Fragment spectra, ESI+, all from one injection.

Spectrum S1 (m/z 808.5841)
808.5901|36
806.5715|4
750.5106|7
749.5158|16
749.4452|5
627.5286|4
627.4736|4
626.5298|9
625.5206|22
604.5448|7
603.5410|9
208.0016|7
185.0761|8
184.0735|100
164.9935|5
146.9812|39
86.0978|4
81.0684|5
Tentative composition C44H84NNaO8P+. Likely class: Glycerophospholipids. This scan alone may not settle the call. Estimated probability 0.88. tR 8.7 min.
Annotated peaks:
  146.9812 = C2H5NaO4P+
  808.5901 = C44H84NNaO8P+ precursor

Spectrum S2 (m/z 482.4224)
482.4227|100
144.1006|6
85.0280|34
Tentative composition C29H56NO4+. Estimated probability 0.73. tR 8.8 min.
Annotated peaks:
  85.0280 = C4H5O2+
  144.1006 = C7H14NO2+
  482.4227 = C29H56NO4+ precursor

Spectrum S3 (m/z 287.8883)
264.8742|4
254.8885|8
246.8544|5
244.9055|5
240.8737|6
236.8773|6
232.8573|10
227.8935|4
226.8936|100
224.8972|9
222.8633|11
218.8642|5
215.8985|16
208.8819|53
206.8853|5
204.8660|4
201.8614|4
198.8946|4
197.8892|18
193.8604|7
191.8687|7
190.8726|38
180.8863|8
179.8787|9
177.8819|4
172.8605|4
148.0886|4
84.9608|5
Likely inorganic or metal-containing ion. Estimated probability 0.80. tR 13.3 min.

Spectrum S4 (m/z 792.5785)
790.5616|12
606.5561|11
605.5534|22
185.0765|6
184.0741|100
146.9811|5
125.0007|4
Tentative composition C44H82NNaO7P+. What was isolated is the M+2 isotope of that ion. Estimated probability 0.57. tR 9.2 min.

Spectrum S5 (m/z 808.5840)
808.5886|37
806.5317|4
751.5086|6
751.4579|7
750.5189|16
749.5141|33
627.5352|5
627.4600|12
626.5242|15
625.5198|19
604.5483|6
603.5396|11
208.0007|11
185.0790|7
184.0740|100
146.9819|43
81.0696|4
Tentative composition C44H84NNaO8P+. Likely class: Glycerophospholipids. This scan alone may not settle the call. Estimated probability 0.87. tR 9.4 min.
Annotated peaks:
  81.0696 = C6H9+
  146.9819 = C2H5NaO4P+
  808.5886 = C44H84NNaO8P+ precursor

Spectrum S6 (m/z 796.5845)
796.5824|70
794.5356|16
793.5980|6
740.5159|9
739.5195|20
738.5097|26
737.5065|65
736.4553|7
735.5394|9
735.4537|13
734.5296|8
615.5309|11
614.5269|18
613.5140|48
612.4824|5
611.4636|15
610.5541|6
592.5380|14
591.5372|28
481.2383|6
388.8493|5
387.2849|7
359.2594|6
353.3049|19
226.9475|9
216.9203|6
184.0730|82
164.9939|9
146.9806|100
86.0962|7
Tentative composition C45H83NO8P+. Estimated probability 0.84. tR 13.1 min.
Annotated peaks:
  86.0962 = C5H12N+
  164.9939 = C4H6O5P+
  353.3049 = C22H41O3+
  359.2594 = C23H35O3+
  592.5380 = C34H75NO4P+
  610.5541 = C41H72NO2+ (loss of C4H11O6P)
  611.4636 = C32H68O8P+ (loss of C13H15N)
  615.5309 = C40H71O4+ (loss of C5H12NO4P)
  737.5065 = C42H74O8P+ (loss of C3H9N)
  796.5824 = C45H83NO8P+ precursor

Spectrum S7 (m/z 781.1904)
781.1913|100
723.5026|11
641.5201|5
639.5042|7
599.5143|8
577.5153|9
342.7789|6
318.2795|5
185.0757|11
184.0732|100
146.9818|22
Likely siloxane background ion. This scan alone may not settle the call. Estimated probability 0.93. tR 10.5 min.

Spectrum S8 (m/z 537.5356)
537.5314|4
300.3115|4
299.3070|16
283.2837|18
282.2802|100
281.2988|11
[M+H]+ of C34H68N2O2; a weak lead is N-[2-(hexadecanoylamino)ethyl]hexadecanamide, CCCCCCCCCCCCCCCC(=O)NCCNC(=O)CCCCCCCCCCCCCCC or something close to it. Estimated probability 0.68. tR 11.9 min.
Possible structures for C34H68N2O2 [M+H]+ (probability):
  N-[2-(hexadecanoylamino)ethyl]hexadecanamide, CCCCCCCCCCCCCCCC(=O)NCCNC(=O)CCCCCCCCCCCCCCC, p=68%
  none of these, p=32%
Annotated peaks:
  282.2802 = C18H36NO+
  299.3070 = C18H39N2O+
  537.5314 = C34H69N2O2+ precursor

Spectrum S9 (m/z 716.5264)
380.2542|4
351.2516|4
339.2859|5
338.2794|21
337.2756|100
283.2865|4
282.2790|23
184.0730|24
[M+H]+ of C39H74NO8P; a weak lead is CCCCCC=CCC=CCCCCCCCC(=O)OCC(O)COP(=O)(O)OCCNC(=O)CCCCCCCCCCCCCCC or something close to it. Estimated probability 0.63. tR 9.9 min.
Possible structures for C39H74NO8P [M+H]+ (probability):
  CCCCCC=CCC=CCCCCCCCC(=O)OCC(O)COP(=O)(O)OCCNC(=O)CCCCCCCCCCCCCCC, p=63%
  CCCCCC=CCC=CCCCCCCCC(=O)OC(CO)COP(=O)(O)OC(CN)C(=O)CCCCCCCCCCCCCCC, p=5%
  none of these, p=32%
Annotated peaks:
  282.2790 = C18H36NO+
  380.2542 = C18H39NO5P+

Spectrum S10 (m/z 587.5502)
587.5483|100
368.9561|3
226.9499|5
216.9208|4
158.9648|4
Likely inorganic or metal-containing ion. This scan alone may not settle the call. Estimated probability 0.78. tR 13.0 min.

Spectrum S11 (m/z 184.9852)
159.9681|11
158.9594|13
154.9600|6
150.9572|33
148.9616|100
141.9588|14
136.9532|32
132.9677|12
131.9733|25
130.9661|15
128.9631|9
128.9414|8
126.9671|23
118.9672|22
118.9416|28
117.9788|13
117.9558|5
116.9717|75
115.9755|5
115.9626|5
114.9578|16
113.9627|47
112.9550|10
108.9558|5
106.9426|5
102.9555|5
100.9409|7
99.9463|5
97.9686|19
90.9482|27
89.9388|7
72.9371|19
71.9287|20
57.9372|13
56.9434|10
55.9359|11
Likely inorganic or metal-containing ion. Estimated probability 0.80. tR 13.3 min.

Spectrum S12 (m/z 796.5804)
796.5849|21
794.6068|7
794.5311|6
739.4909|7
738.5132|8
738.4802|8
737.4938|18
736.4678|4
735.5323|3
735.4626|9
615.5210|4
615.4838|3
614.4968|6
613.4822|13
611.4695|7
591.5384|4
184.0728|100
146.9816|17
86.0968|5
Tentative composition C45H83NO8P+. tR 9.5 min.
Annotated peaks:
  86.0968 = C5H12N+
  796.5849 = C45H83NO8P+ precursor

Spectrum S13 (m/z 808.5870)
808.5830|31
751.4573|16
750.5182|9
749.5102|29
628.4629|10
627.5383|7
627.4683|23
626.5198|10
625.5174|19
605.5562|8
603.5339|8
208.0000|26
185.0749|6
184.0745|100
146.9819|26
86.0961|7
Mass differences fit C3H9N to 749.5102. Low-mass fragments fit 86.0961 C5H12N+. Formula: undetermined. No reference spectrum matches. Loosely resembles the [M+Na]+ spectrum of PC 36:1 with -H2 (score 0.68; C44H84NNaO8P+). tR 9.3 min.

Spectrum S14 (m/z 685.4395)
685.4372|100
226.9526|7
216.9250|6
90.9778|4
Tentative composition C42H63NaO4P+. Another ion of the same compound would help confirm this. tR 11.6 min.

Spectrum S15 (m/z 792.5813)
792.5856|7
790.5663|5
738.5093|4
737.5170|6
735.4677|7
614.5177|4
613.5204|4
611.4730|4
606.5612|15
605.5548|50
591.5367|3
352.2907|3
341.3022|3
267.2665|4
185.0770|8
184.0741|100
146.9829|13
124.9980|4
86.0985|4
Tentative composition C44H82NNaO7P+. What was isolated is the M+2 isotope of that ion. Estimated probability 0.57. tR 9.6 min.

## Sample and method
Source given for the study: food metagenome
MS platform: maXis
Strain: organic, Sun Fed Ranch
Material: ground meat
Method: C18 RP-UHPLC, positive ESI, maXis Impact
Extract: ethanol-water (19:1)
Dataset: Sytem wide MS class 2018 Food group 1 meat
Keywords: meat, food, GFOP
MassIVE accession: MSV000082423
